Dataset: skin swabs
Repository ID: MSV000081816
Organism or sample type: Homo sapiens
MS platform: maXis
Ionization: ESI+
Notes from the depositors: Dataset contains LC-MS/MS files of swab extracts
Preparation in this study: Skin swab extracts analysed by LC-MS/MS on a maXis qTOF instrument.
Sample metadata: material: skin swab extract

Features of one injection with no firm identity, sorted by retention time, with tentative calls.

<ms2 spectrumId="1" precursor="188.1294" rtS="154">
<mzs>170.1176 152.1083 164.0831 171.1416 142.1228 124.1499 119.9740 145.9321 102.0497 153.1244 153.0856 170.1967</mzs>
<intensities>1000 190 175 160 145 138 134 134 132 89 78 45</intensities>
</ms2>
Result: Ion C9H18NO3+, likely [M+H]+ of C9H17NO3; structure open.
Annotated peaks: 170.1176 = C9H16NO2+ (H2O lost) | 152.1083 = C9H14NO+ (2 H2O lost) | 142.1228 = C8H16NO+ (CH2O2 lost)

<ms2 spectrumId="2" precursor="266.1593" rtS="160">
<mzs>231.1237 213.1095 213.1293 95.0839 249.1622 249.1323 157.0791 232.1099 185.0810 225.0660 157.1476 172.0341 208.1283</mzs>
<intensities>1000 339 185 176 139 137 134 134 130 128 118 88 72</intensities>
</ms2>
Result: Formula candidates: C11H24NO6+ 0.54. Assuming C11H24NO6+: peaks explained: 249.1323 C11H21O6+, 231.1237 C11H19O5+, 213.1095 C11H17O4+, 185.0810 C9H13O4+, 95.0839 C7H11+. Losses from the precursor: NH3 to 249.1323, H2O + NH3 to 231.1237.

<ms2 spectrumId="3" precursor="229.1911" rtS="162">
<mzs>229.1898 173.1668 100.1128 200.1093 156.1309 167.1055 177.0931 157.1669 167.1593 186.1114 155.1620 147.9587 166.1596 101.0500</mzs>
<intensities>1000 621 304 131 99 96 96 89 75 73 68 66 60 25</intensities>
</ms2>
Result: Low-mass fragments fit 166.1596 C11H20N+, 100.1128 C6H14N+.

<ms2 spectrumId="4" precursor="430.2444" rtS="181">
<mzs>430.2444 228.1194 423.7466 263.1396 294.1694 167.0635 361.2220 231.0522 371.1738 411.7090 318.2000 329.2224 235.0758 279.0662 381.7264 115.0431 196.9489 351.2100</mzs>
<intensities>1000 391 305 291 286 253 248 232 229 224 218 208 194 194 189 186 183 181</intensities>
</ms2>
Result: Losses from the precursor: C3H9N to 371.1738.

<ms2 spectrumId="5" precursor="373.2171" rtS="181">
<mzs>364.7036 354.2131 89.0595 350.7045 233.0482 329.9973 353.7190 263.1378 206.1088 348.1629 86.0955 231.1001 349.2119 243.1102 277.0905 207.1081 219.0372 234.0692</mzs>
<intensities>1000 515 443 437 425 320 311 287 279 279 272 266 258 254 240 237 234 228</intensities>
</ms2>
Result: Low-mass fragments fit 89.0595 C4H9O2+, 86.0955 C5H12N+. Often a marker: 89.0595 (polyethylene glycol unit), 86.0955 (leucine or isoleucine immonium); isomers are possible.

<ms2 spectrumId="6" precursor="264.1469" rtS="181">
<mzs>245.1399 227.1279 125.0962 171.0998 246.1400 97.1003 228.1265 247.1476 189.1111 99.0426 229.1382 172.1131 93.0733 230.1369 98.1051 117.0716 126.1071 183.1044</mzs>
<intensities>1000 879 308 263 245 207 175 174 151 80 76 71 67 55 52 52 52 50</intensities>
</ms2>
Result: Losses from the precursor: 2 H2O to 228.1265. Low-mass fragments fit 97.1003 C7H13+.

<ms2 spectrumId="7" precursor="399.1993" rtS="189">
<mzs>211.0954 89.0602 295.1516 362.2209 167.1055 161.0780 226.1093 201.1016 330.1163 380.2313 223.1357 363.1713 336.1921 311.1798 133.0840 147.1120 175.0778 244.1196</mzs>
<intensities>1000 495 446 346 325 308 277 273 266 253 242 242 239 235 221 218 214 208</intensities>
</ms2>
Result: The ion is C18H32NaO8+. Another ion of the same compound would help confirm this.

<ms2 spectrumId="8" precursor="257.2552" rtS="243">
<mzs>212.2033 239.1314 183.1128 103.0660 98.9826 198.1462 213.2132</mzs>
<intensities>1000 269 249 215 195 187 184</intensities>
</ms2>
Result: Best ion formula, uncertain: C15H33N2O+. This scan alone may not settle the call. Some main peaks are unassigned, so the spectrum may be mixed.

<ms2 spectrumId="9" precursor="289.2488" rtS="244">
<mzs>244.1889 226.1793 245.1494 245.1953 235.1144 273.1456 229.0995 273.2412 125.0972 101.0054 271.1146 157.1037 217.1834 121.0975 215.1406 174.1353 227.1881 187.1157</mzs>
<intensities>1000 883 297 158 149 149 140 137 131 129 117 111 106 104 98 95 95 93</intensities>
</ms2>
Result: Formula candidates: C15H33N2O3+ 0.16. Losses from the precursor: C2H7N to 244.1889.

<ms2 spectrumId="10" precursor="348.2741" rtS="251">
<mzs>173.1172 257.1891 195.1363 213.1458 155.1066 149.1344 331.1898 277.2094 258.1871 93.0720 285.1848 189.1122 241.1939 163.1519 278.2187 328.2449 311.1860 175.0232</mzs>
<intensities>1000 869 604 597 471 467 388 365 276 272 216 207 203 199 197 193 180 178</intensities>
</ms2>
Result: Best ion formula, uncertain: C18H38NO5+. Some main peaks are unassigned, so the spectrum may be mixed.

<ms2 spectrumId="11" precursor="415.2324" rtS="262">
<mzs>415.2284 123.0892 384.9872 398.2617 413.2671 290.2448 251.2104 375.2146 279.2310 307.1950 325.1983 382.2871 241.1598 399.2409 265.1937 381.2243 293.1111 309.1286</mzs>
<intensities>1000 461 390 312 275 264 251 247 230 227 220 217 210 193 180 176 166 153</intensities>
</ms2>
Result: Best ion formula, uncertain: C21H35O8+. Another ion of the same compound would help confirm this. Some main peaks are unassigned, so the spectrum may be mixed.

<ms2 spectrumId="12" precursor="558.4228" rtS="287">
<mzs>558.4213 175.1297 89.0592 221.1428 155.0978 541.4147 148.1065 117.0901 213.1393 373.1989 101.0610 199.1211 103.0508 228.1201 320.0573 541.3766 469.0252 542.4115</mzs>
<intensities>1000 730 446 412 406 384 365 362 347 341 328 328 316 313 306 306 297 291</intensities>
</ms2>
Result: Low-mass fragments fit 148.1065 C5H14N3O2+, 89.0592 C4H9O2+. Often a marker: 89.0592 (polyethylene glycol unit); isomers are possible.

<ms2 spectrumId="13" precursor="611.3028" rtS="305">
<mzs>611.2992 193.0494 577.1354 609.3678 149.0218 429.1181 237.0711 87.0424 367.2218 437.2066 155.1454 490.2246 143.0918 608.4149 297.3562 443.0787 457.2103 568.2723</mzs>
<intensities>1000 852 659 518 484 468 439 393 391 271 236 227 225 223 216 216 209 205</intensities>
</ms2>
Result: Low-mass fragments fit 87.0424 C4H7O2+.

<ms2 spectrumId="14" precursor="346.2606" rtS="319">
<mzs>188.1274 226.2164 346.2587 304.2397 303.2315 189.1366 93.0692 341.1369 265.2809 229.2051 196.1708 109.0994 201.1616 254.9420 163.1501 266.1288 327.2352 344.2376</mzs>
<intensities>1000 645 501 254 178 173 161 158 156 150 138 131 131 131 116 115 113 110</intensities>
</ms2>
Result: Formula candidates: C18H36NO5+ 0.21.

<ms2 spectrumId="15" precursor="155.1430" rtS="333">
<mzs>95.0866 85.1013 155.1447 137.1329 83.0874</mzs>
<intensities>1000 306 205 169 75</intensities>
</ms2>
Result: Ion C10H19O+, likely [M+H]+ of C10H18O; structure open.
Annotated peaks: 155.1447 = C10H19O+ (precursor) | 137.1329 = C10H17+ (H2O lost) | 95.0866 = C7H11+ (C3H8O lost) | 85.1013 = C6H13+ (C4H6O lost)
Candidates for C10H18O [M+H]+, with the chance of each: 30% Terpinen-4-ol, CC1=CCC(O)(C(C)C)CC1 | 7% isopulegol, C=C(C)C1CCC(C)CC1O | 6% menthone, CC1CCC(C(C)C)C(=O)C1 | 57% something else

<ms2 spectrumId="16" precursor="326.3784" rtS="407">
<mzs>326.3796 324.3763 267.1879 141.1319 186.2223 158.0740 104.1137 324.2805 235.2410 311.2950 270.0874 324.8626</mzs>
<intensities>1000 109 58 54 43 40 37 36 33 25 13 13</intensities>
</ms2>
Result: Best ion formula, uncertain: C22H48N+.

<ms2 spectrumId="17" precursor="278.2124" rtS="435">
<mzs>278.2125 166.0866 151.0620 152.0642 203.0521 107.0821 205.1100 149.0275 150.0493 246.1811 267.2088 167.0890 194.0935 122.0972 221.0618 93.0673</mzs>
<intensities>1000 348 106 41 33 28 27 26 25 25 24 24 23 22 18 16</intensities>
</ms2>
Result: [M+H]+ of C17H27NO2, probably 2-Ethylhexyl 4-(dimethylamino)benzoate, CCCCC(CC)COC(=O)c1ccc(N(C)C)cc1. Likely class: Benzene and substituted derivatives. This scan alone may not settle the call.
Annotated peaks: 278.2125 = C17H28NO2+ (precursor) | 166.0866 = C9H12NO2+ (*OC(=O)c1ccc(N(C)C)cc1) | 122.0972 = C8H12N+ (*c1ccc(N(C)C)cc1)
Candidates for C17H27NO2 [M+H]+, with the chance of each: 73% 2-Ethylhexyl 4-(dimethylamino)benzoate, CCCCC(CC)COC(=O)c1ccc(N(C)C)cc1 | 6% octyl 4-(dimethylamino)benzoate, CCCCCCCCOC(=O)c1ccc(N(C)C)cc1 | 21% something else

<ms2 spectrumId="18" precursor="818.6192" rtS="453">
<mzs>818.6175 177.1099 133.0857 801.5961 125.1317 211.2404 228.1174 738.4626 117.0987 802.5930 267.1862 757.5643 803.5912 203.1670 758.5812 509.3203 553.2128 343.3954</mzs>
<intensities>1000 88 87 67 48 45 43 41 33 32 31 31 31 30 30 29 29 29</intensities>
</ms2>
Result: Losses from the precursor: NH3 to 801.5961. Low-mass fragments fit 125.1317 C9H17+.

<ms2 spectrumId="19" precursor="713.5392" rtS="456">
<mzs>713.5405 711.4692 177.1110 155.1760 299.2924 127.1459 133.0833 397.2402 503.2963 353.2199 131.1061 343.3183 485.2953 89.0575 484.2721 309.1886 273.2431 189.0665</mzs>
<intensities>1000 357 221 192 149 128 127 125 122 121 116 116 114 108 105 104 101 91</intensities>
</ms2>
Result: Best ion formula, uncertain: C37H77O12+.

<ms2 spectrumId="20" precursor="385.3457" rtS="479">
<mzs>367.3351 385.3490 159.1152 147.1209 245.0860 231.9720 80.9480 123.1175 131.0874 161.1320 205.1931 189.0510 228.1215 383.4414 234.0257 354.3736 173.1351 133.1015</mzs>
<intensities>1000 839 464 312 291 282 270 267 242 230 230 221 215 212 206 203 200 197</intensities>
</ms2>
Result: Best ion formula, uncertain: C27H45O+.

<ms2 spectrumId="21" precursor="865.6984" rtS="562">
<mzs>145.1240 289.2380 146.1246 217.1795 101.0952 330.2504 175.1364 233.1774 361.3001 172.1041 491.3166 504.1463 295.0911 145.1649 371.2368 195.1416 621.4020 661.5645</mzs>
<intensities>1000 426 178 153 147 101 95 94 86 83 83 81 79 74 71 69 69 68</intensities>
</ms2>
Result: Best ion formula, uncertain: C48H97O12+.
Annotated peaks: 661.5645 = C38H77O8+ | 371.2368 = C27H31O+ | 289.2380 = C16H33O4+ | 217.1795 = C12H25O3+ | 145.1240 = C8H17O2+ | 101.0952 = C6H13O+

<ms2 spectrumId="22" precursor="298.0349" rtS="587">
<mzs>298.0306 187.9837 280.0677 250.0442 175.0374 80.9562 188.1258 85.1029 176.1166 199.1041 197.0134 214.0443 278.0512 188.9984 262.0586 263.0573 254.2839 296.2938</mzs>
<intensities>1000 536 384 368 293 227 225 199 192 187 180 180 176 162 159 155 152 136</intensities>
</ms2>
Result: Losses from the precursor: HCl to 262.0586. Low-mass fragments fit 85.1029 C6H13+.

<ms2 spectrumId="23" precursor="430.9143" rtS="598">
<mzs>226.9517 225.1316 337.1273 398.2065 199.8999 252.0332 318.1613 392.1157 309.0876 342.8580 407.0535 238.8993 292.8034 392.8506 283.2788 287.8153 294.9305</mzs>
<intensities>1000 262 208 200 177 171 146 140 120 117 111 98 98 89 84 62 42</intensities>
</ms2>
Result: Likely inorganic or metal-containing ion. This scan alone may not settle the call.
